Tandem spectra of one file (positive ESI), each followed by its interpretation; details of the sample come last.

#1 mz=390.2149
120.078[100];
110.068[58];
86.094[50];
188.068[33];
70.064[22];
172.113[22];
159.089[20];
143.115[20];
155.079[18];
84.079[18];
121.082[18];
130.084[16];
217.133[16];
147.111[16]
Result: Low-mass fragments fit 86.094 C5H12N+, 84.079 C5H10N+, 70.064 C4H8N+. Possible markers: 86.094 (leucine or isoleucine immonium), 84.079 (lysine or pipecolate immonium), 70.064 (proline immonium). No confident formula. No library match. Observed at 3.4 min.

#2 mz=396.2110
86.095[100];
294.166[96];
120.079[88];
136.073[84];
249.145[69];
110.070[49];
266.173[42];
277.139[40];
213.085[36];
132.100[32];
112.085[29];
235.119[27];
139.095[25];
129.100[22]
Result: Tentative composition C19H30N3O6+. Confidence 0.67. Observed at 3.5 min.
Assigned peaks: 86.095: C5H12N+; 110.070: C5H8N3+; 112.085: C5H10N3+; 132.100: C6H14NO2+; 213.085: C9H13N2O4+; 266.173: C15H24NO3+

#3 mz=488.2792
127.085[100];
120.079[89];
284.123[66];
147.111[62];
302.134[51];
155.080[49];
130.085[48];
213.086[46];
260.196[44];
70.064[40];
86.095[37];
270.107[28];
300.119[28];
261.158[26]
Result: Low-mass fragments fit 86.095 C5H12N+, 70.064 C4H8N+. Possible markers: 86.095 (leucine or isoleucine immonium), 70.064 (proline immonium). No confident formula. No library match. Observed at 3.5 min.

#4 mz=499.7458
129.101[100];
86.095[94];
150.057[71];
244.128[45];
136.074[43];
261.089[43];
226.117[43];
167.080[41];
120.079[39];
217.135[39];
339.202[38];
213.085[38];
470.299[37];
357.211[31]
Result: Low-mass fragments fit 86.095 C5H12N+. Possible markers: 86.095 (leucine or isoleucine immonium). No confident formula. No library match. Observed at 3.6 min.

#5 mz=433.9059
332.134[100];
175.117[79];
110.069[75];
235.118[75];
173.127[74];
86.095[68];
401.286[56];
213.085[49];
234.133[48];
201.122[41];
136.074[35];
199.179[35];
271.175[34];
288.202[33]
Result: Low-mass fragments fit 86.095 C5H12N+. Possible markers: 86.095 (leucine or isoleucine immonium). No confident formula. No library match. Observed at 3.6 min.

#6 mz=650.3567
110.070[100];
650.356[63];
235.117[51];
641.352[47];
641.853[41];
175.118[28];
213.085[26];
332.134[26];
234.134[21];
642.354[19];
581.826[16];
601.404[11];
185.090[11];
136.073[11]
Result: No confident formula. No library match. Observed at 3.6 min.

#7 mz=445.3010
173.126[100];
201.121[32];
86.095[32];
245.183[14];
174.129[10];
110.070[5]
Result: Ion C21H41N4O6+, likely [M+H]+ of C21H40N4O6; structure open. This scan alone may not settle the call. Confidence 0.82. Observed at 3.7 min.
Assigned peaks: 86.095: C5H12N+; 110.070: C5H8N3+; 173.126: C8H17N2O2+; 201.121: C9H17N2O3+; 245.183: C12H25N2O3+

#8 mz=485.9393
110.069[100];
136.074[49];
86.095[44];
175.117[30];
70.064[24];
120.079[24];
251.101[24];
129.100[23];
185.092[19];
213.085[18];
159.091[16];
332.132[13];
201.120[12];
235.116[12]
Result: Low-mass fragments fit 86.095 C5H12N+, 70.064 C4H8N+. Possible markers: 86.095 (leucine or isoleucine immonium), 70.064 (proline immonium). No confident formula. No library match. Observed at 3.7 min.

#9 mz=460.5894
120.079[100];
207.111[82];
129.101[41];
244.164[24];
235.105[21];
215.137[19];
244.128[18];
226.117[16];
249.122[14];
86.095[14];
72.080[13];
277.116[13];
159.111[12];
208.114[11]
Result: Low-mass fragments fit 86.095 C5H12N+, 72.080 C4H10N+. No confident formula. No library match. Observed at 3.7 min.

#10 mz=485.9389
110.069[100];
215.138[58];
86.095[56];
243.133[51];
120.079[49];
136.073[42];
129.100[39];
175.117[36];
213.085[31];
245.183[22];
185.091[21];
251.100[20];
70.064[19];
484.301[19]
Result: Low-mass fragments fit 86.095 C5H12N+, 70.064 C4H8N+. Possible markers: 86.095 (leucine or isoleucine immonium), 70.064 (proline immonium). No confident formula. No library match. Observed at 3.7 min.

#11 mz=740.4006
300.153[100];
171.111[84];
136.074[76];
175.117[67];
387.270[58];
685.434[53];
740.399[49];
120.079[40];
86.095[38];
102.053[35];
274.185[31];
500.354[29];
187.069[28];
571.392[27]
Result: Low-mass fragments fit 102.053 C4H8NO2+, 86.095 C5H12N+. Possible markers: 86.095 (leucine or isoleucine immonium). No confident formula. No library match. Observed at 3.7 min.

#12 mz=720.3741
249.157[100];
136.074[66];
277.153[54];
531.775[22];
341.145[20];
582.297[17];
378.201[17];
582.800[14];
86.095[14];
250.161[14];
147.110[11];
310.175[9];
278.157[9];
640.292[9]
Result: Low-mass fragments fit 147.110 C6H15N2O2+, 86.095 C5H12N+. No confident formula. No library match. Observed at 3.7 min.

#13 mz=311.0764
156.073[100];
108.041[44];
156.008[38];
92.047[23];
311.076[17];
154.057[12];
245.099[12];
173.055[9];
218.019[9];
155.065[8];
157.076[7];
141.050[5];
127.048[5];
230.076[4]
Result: [M+H]+ of C12H14N4O4S, probably Sulfadimethoxine, COc1cc(NS(=O)(=O)c2ccc(N)cc2)nc(OC)n1. Confidence 0.79. Observed at 3.8 min.
Chance of each structure for C12H14N4O4S [M+H]+: Sulfadimethoxine, COc1cc(NS(=O)(=O)c2ccc(N)cc2)nc(OC)n1 79%; sulphamoprine, COc1cc(OC)nc(NS(=O)(=O)c2ccc(N)cc2)n1 9%; Sulfadoxine, COc1ncnc(NS(=O)(=O)c2ccc(N)cc2)c1OC 5%; something else 7%
Assigned peaks: 92.047: C6H6N+ (*c1ccc(N)cc1); 127.048: C5H7N2O2+; 173.055: C6H9N2O4+; 245.099: C12H13N4O2+; 311.076: precursor

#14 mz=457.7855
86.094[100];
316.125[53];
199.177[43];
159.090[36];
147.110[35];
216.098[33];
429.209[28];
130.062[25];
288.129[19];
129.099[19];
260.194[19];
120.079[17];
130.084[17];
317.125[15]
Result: Low-mass fragments fit 147.110 C6H15N2O2+, 86.094 C5H12N+. Possible markers: 86.094 (leucine or isoleucine immonium). No confident formula. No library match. Observed at 3.9 min.

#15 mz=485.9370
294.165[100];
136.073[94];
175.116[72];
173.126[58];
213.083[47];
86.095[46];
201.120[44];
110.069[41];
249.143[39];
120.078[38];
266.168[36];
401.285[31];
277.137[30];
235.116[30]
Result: Low-mass fragments fit 86.095 C5H12N+. Possible markers: 86.095 (leucine or isoleucine immonium). No confident formula. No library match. Observed at 3.9 min.

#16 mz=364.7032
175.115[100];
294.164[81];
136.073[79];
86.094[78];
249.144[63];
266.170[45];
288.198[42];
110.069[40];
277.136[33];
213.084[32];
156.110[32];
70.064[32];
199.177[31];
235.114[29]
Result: Low-mass fragments fit 86.094 C5H12N+, 70.064 C4H8N+. Possible markers: 86.094 (leucine or isoleucine immonium), 70.064 (proline immonium). No confident formula. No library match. Observed at 3.9 min.

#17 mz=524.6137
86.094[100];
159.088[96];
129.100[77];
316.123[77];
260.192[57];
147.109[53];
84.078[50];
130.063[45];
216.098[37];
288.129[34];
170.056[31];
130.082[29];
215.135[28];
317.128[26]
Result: Low-mass fragments fit 84.078 C5H10N+. Possible markers: 84.078 (lysine or pipecolate immonium). No confident formula. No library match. Observed at 4.1 min.

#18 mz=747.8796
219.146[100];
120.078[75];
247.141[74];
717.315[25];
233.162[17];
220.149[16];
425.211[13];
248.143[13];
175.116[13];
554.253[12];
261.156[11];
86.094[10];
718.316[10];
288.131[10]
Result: Low-mass fragments fit 86.094 C5H12N+. No confident formula. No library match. Observed at 4.1 min.

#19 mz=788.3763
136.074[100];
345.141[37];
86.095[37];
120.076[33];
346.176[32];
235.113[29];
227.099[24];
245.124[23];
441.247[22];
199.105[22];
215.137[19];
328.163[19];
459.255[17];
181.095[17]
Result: Low-mass fragments fit 86.095 C5H12N+. Possible markers: 86.095 (leucine or isoleucine immonium). No confident formula. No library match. Observed at 4.2 min.

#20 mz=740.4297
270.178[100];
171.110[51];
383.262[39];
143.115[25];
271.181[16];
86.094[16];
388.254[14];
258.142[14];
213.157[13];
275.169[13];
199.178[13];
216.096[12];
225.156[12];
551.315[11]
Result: Low-mass fragments fit 86.094 C5H12N+. Possible markers: 86.094 (leucine or isoleucine immonium). No confident formula. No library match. Observed at 4.3 min.

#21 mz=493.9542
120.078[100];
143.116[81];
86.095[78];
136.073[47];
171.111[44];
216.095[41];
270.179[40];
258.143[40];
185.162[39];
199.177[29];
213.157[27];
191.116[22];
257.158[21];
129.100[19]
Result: Low-mass fragments fit 86.095 C5H12N+. Possible markers: 86.095 (leucine or isoleucine immonium). No confident formula. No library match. Observed at 4.3 min.

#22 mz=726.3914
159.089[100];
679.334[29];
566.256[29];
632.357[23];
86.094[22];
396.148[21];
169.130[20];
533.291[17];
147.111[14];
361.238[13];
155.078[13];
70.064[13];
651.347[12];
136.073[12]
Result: Low-mass fragments fit 86.094 C5H12N+, 70.064 C4H8N+. Possible markers: 86.094 (leucine or isoleucine immonium). No confident formula. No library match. Observed at 4.4 min.

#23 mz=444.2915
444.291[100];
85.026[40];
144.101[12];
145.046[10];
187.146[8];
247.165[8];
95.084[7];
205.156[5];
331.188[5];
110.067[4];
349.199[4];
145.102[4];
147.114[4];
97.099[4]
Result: Ion C23H42NO7+, likely [M+H]+ of C23H41NO7; structure open. Confidence 0.92. Observed at 4.4 min.
Assigned peaks: 85.026: C4H5O2+; 95.084: C7H11+; 97.099: C7H13+; 144.101: C7H14NO2+; 187.146: C14H19+; 205.156: C14H21O+; 331.188: C20H27O4+; 349.199: C20H29O5+; 444.291: precursor

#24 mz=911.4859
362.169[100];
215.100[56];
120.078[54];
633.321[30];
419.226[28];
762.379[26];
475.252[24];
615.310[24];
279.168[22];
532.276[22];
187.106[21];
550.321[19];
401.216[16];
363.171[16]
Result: Ion C45H67N8O12+, likely [M+H]+ of C45H66N8O12; structure open. Confidence 0.73. Observed at 4.5 min.

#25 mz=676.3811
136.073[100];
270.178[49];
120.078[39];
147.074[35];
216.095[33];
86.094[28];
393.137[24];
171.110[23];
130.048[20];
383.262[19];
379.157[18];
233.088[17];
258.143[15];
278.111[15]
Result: Low-mass fragments fit 147.074 C5H11N2O3+, 86.094 C5H12N+. Possible markers: 86.094 (leucine or isoleucine immonium). No confident formula. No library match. Observed at 4.5 min.

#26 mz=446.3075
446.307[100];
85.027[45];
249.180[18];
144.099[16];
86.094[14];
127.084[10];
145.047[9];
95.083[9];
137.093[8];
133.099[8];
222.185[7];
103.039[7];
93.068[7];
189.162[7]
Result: Tentatively the lipid CAR 16:1;O3 (C23H43NO7, [M+H]+). This scan alone may not settle the call. Confidence 0.59. Observed at 4.6 min.
Assigned peaks: 85.027: C4H5O2+; 93.068: C7H9+; 95.083: C7H11+; 103.039: C4H7O3+; 133.099: C10H13+; 145.047: C6H9O4+; 189.162: C14H21+; 222.185: C14H24NO+; 446.307: precursor

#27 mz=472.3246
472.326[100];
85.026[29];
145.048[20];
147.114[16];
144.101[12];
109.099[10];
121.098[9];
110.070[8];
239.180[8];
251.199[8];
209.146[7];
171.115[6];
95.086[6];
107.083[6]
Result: Composition C25H46NO7+; not identified further. This scan alone may not settle the call. Confidence 0.97. Observed at 4.9 min.
Assigned peaks: 95.086: C7H11+; 109.099: C8H13+; 121.098: C9H13+; 144.101: C7H14NO2+; 145.048: C6H9O4+; 147.114: C11H15+; 171.115: C13H15+; 239.180: C18H23+; 251.199: C16H27O2+; 472.326: precursor

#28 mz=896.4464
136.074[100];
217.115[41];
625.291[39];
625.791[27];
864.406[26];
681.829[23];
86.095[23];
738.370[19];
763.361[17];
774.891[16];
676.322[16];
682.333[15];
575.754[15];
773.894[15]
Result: Low-mass fragments fit 86.095 C5H12N+. Possible markers: 86.095 (leucine or isoleucine immonium). No confident formula. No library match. Observed at 4.9 min.

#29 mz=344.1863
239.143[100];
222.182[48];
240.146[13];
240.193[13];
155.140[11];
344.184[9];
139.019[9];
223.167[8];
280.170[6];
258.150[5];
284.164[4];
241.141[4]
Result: Tentative composition C17H30NO4S+. Confidence 0.57. Observed at 5.0 min.
Assigned peaks: 139.019: C7H7OS+; 222.182: C14H24NO+; 223.167: C14H23O2+; 240.193: C14H26NO2+; 241.141: C13H21O4+; 258.150: C13H24NO2S+; 280.170: C16H26NOS+; 284.164: C15H26NO2S+; 344.184: precursor

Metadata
Organism: Mus musculus
Mass spectrometer: maXis
Extract: 50% methanol
Time: day 15
Method: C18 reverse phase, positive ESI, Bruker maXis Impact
Material: feces
Sex: female
Health: unhealthy (Salmonella infected)
Treatment: Salmonella infection
Project: SEED - Mouse Fecal Samples
Accession: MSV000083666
